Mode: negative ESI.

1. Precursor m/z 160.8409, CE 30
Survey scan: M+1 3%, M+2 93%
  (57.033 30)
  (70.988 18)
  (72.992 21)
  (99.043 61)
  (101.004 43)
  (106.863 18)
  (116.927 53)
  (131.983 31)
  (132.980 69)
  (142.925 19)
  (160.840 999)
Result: Reads as inorganic or metal-containing ion. A better scan would help confirm this. RT 435 s.

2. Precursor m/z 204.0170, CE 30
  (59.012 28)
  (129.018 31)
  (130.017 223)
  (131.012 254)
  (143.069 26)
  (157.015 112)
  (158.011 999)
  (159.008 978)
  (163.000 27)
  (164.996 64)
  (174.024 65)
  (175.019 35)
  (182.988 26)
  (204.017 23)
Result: Losses from the precursor: CH2O2 to 158.011, C2H2O3 to 130.017. RT 440 s.

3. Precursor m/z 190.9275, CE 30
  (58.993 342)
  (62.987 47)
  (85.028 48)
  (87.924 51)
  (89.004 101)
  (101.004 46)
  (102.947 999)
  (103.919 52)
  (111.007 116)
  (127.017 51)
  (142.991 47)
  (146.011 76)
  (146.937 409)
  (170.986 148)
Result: Reads as inorganic or metal-containing ion. RT 441 s.

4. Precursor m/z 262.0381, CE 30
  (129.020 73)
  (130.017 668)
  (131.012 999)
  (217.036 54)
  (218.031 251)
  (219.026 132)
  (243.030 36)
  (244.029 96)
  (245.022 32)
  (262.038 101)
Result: Reads as metal adduct ion. RT 444 s.

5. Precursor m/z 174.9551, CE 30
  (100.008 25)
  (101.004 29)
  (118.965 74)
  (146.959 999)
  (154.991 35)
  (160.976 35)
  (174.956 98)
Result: Reads as inorganic or metal-containing ion. A better scan would help confirm this. RT 444 s.

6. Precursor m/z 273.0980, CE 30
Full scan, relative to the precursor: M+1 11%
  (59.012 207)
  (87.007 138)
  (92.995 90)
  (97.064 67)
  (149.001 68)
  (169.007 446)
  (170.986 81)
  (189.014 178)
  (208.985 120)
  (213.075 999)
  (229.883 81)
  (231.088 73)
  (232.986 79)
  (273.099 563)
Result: Losses from the precursor: C2H4O2 to 213.075. RT 447 s.

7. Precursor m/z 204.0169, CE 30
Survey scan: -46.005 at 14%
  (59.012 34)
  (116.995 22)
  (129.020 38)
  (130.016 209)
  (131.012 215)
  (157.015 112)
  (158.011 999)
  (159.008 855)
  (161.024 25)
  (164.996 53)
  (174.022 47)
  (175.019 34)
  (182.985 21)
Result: Losses from the precursor: CH2O2 to 158.011, C2H2O3 to 130.016. RT 450 s.

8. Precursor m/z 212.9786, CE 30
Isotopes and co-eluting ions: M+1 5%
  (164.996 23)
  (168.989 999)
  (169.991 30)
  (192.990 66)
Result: [M-H]- of C4HF7O2; probably PFBA, O=C(O)C(F)(F)C(F)(F)C(F)(F)F or a near isomer. RT 452 s.
Ranked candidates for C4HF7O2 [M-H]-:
  PFBA, O=C(O)C(F)(F)C(F)(F)C(F)(F)F 48%
  something else 52%
Fragment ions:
  168.989 C3F7- loss of CO2

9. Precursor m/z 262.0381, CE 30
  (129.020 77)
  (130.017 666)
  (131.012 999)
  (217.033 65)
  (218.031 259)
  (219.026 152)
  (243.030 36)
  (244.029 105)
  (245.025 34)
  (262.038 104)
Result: Reads as metal adduct ion. RT 454 s.

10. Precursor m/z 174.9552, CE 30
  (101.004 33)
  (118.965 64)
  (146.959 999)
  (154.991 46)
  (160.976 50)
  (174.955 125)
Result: Reads as inorganic or metal-containing ion. A better scan would help confirm this. RT 455 s.

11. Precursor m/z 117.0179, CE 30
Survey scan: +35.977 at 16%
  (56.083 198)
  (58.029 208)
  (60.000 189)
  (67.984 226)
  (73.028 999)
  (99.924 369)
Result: Losses from the precursor: CO2 to 73.028. RT 456 s.

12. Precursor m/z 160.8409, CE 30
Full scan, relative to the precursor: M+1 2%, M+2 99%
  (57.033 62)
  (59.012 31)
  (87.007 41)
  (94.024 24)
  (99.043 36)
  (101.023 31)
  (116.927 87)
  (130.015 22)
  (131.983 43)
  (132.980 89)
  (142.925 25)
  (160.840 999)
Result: Reads as inorganic or metal-containing ion. A better scan would help confirm this. RT 457 s.

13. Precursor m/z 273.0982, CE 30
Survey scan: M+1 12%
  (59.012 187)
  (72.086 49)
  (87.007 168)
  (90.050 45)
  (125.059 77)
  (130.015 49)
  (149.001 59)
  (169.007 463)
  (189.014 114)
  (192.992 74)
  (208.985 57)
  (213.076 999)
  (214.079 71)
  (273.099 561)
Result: Losses from the precursor: C2H4O2 to 213.076. RT 458 s.

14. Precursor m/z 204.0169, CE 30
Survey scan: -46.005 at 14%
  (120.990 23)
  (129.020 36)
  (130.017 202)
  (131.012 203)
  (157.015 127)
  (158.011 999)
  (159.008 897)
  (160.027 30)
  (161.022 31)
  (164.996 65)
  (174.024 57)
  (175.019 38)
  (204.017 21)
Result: Losses from the precursor: CH2O2 to 158.011, C2H2O3 to 130.017. RT 460 s.

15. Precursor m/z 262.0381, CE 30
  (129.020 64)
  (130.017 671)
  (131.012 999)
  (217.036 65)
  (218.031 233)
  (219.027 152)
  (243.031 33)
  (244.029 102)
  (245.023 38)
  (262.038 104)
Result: Reads as metal adduct ion. RT 464 s.

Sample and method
Species: Homo sapiens
Mass spectrometer: Agilent 6545 QTOF
Run details: genotype: KDM2B knockdown (shKDM2B); material: breast cancer cells; strain: MDA-MB-231; extract: 80% methanol; chromatography: Reversed phase; Agilent InfityLab Poroshell 120 SB-C18 (100 x 2.1mm, 2.7um)
Study: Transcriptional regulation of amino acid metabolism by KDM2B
